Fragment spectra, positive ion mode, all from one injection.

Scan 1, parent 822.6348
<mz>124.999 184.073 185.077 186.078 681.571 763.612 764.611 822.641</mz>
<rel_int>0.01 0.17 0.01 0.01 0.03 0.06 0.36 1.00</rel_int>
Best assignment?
Likely the lipid PC O-40:5 (C48H88NO7P, [M+H]+). Estimated probability 0.77. RT = 7.2 min.
Peak assignments: 822.641 C48H89NO7P+ (precursor) | 184.073 C5H15NO4P+

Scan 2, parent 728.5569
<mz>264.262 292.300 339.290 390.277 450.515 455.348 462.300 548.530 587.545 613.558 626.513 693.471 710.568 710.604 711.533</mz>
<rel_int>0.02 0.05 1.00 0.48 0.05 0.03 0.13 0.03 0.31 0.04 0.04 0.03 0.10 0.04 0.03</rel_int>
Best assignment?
Likely the lipid PE O-36:3 (C41H78NO7P, [M+H]+). A better scan would help confirm this. Estimated probability 0.77. RT = 9.1 min.
Peak assignments: 462.300 C23H45NO6P+ | 339.290 C21H39O3+ | 292.300 C20H38N+

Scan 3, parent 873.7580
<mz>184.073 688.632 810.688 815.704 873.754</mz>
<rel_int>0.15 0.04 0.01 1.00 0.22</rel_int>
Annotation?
Ion formula probably C50H101N2O9+. This ion alone may not settle the call. Estimated probability 0.52. RT = 8.2 min.
Peak assignments: 873.754 C50H101N2O9+ (precursor) | 815.704 C47H95N2O8+ loss of C3H6O

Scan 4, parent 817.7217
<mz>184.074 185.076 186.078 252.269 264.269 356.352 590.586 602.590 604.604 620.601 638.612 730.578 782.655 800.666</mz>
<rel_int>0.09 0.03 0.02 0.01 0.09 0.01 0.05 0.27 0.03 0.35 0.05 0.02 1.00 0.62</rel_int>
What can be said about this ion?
Ion formula probably C47H98N2O6P+. Some main peaks are unassigned, so the spectrum may be mixed. RT = 7.7 min

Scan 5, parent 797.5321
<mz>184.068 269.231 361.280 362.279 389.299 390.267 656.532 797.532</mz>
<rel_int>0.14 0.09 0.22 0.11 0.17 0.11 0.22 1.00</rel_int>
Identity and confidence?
Ion formula probably C44H78O10P+. Estimated probability 0.57. RT = 6.1 min

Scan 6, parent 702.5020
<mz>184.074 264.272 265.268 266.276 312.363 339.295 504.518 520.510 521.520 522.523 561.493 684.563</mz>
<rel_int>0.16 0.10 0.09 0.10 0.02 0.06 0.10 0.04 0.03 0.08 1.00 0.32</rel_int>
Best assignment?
The ion is C38H73NO8P+. RT = 6.1 min

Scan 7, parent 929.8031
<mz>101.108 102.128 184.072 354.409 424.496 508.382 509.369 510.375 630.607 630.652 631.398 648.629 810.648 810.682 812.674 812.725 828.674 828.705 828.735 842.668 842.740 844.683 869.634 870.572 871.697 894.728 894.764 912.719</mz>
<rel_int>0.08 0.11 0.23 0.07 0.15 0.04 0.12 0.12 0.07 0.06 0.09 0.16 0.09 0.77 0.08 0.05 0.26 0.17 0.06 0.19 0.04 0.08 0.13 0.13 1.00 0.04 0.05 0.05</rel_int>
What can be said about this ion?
Small ions: 102.128 C6H16N+, 101.108 C5H13N2+. RT = 8.2 min

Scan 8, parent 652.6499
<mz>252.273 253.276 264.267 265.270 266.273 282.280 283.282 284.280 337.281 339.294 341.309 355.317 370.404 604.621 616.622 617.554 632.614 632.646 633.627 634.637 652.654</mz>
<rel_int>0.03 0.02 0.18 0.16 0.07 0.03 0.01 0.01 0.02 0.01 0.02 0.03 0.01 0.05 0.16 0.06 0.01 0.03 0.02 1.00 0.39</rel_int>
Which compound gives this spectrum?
Ion formula probably C42H84NO3+. The selected precursor is its M+2 isotope peak. RT = 8.4 min

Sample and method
Sample origin: Mus musculus
Sample: strain: C57BL/6; material: dorsal root ganglia; time: 24 weeks of age; treatment: high-fat diet plus streptozotocin
Data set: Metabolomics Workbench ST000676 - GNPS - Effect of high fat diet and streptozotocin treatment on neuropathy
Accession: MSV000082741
